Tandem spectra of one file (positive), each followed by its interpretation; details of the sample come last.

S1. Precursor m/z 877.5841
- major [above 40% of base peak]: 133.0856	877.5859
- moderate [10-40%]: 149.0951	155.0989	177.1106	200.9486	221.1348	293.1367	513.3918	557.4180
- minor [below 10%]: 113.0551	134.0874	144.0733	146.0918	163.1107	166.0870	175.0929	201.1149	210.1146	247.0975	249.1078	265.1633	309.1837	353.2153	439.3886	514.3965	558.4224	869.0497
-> By mass alone: 166.0870 C9H12NO2+, 146.0918 C5H12N3O2+. RT 12.4 min.

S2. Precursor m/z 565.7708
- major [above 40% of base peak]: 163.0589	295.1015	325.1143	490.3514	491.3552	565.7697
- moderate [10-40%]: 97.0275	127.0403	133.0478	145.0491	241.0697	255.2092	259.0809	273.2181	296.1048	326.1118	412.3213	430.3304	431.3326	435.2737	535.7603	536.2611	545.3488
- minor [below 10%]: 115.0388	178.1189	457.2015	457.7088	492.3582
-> Neutral losses: CH2O to 535.7603. By mass alone: 115.0388 C5H7O3+. RT 4.6 min.

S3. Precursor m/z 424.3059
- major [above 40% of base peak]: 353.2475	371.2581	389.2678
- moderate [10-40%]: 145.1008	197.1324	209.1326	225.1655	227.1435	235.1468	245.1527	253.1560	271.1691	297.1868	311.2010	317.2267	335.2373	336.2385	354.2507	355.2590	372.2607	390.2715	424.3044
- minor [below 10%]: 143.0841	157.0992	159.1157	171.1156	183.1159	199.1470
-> Tentatively 7-Ketodeoxycholic acid, CC(CCC(=O)O)C1CCC2C3C(=O)CC4CC(O)CCC4(C)C3CC(O)C12C (C24H38O5, [M+NH4]+). Likely class: Steroids and steroid derivatives. RT 6.0 min.
Chance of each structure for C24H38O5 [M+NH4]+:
  7-Ketodeoxycholic acid, CC(CCC(=O)O)C1CCC2C3C(=O)CC4CC(O)CCC4(C)C3CC(O)C12C: 65%
  none of these: 35%
Fragment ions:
  424.3044 C24H42NO5+ (precursor)
  389.2678 C24H37O4+
  371.2581 C24H35O3+
  353.2475 C24H33O2+
  335.2373 C24H31O+
  311.2010 C21H27O2+
  227.1435 C16H19O+
  209.1326 C16H17+
  199.1470 C15H19+
  197.1324 C15H17+
  183.1159 C14H15+
  171.1156 C13H15+
  159.1157 C12H15+
  145.1008 C11H13+

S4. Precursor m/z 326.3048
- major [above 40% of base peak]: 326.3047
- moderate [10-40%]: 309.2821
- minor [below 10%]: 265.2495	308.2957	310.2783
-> The ion is C20H40NO2+. RT 9.4 min.

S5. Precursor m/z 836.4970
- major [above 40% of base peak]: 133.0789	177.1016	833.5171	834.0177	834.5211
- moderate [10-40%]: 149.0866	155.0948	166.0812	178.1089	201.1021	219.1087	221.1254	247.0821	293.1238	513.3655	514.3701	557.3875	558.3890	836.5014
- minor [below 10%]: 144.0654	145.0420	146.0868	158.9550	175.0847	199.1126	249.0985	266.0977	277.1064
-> By mass alone: 144.0654 C6H10NO3+. RT 12.5 min.

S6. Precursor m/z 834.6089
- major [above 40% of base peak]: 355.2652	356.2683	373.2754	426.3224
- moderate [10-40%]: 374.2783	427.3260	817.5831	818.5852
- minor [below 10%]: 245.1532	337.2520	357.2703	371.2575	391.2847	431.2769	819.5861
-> The ion is C48H84NO10+. RT 6.4 min.

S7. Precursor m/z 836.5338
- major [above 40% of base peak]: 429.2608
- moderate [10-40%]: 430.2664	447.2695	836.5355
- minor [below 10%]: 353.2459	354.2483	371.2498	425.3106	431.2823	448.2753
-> Best ion formula, uncertain: C48H76NaO10+. The selected precursor is its M+1 isotope peak. RT 6.0 min.

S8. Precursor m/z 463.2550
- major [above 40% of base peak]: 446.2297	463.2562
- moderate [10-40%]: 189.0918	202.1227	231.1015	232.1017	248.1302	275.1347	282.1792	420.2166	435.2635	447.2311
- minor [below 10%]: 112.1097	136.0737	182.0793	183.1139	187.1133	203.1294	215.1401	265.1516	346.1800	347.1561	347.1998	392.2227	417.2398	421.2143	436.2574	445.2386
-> Likely formula C23H34N4O6 ([M+H]+, ion C23H35N4O6+). RT 4.1 min.
Fragment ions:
  463.2562 C23H35N4O6+ (precursor)
  446.2297 C23H32N3O6+
  282.1792 C14H24N3O3+
  275.1347 C10H19N4O5+
  248.1302 C17H16N2+•
  231.1015 C14H15O3+
  215.1401 C10H19N2O3+
  203.1294 C11H15N4+
  202.1227 C13H16NO+
  189.0918 C12H13O2+

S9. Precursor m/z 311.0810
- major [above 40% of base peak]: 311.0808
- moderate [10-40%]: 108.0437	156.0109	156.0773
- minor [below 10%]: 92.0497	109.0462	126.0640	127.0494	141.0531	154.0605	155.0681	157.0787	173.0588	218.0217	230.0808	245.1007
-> [M+H]+ of C12H14N4O4S, probably Sulfadimethoxine, COc1cc(NS(=O)(=O)c2ccc(N)cc2)nc(OC)n1. Likely class: Benzene and substituted derivatives. RT 4.9 min.
Chance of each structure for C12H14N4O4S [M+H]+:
  Sulfadimethoxine, COc1cc(NS(=O)(=O)c2ccc(N)cc2)nc(OC)n1: 78%
  sulphamoprine, COc1cc(OC)nc(NS(=O)(=O)c2ccc(N)cc2)n1: 9%
  Sulfadoxine, COc1ncnc(NS(=O)(=O)c2ccc(N)cc2)c1OC: 5%
  none of these: 8%
Fragment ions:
  311.0808 C12H15N4O4S+ (precursor)
  218.0217 C6H8N3O4S+
  156.0773 C6H10N3O2+
  156.0109 C6H6NO2S+
  155.0681 C6H9N3O2+•
  154.0605 C6H8N3O2+
  127.0494 C5H7N2O2+
  108.0437 C6H6NO+
  92.0497 C6H6N+

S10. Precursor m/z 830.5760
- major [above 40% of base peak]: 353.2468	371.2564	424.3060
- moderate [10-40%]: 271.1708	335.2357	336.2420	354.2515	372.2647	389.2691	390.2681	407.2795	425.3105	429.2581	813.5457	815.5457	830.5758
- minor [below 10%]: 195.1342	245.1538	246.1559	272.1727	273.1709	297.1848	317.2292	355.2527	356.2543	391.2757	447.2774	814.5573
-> Tentatively 7-Ketodeoxycholic acid, CC(CCC(=O)O)C1CCC2C3C(=O)CC4CC(O)CCC4(C)C3CC(O)C12C (C24H38O5, [2M+NH4]+). Likely class: Steroids and steroid derivatives. Another ion of the same compound would help confirm this. RT 6.0 min.
Fragment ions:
  830.5758 C48H80NO10+ (precursor)
  813.5457 C48H77O10+
  429.2581 C33H33+
  424.3060 C24H42NO5+
  407.2795 C24H39O5+
  389.2691 C24H37O4+
  372.2647 C24H36O3+•
  371.2564 C24H35O3+
  353.2468 C24H33O2+
  335.2357 C24H31O+
  297.1848 C20H25O2+
  273.1709 C14H25O5+
  245.1538 C16H21O2+

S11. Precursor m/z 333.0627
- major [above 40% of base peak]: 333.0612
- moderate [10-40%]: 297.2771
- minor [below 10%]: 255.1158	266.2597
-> The ion is C12H14N4NaO4S+. Another ion of the same compound would help confirm this. RT 4.9 min.

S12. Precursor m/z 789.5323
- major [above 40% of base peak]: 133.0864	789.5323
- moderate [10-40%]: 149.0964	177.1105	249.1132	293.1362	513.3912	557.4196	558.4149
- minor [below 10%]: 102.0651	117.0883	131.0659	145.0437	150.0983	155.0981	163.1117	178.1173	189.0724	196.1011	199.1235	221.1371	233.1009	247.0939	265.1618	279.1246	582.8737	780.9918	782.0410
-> By mass alone: 149.0964 C10H13O+, 133.0864 C6H13O3+, 102.0651 C3H8N3O+. RT 12.5 min.

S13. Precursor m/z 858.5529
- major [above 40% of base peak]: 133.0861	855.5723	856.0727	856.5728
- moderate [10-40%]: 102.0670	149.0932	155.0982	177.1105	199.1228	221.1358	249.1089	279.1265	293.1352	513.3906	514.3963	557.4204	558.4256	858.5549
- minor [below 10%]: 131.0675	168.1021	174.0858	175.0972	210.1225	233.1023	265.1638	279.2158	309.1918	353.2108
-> By mass alone: 133.0861 C6H13O3+. RT 12.5 min.

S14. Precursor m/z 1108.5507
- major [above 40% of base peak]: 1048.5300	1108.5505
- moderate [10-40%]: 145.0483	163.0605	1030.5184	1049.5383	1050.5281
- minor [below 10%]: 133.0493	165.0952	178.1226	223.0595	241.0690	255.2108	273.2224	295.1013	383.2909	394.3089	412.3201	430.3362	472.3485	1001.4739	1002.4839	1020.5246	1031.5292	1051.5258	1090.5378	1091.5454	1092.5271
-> Neutral losses: H2O to 1090.5378, C2H4O2 to 1048.5300. RT 4.6 min.

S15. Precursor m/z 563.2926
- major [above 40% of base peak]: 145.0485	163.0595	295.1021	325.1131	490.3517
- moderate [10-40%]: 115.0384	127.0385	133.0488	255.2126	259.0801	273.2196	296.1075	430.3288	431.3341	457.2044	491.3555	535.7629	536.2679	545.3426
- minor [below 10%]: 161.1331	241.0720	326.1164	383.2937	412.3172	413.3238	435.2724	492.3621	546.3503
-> By mass alone: 161.1331 C12H17+, 115.0384 C5H7O3+. RT 4.6 min.

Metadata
Species: Homo sapiens
Instrument: maXis
Study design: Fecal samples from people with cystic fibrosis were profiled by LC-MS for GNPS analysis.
Material: feces
Clinical group: cystic fibrosis
Project: CF Fecal study
Keywords: cystic fibrosis, fecal
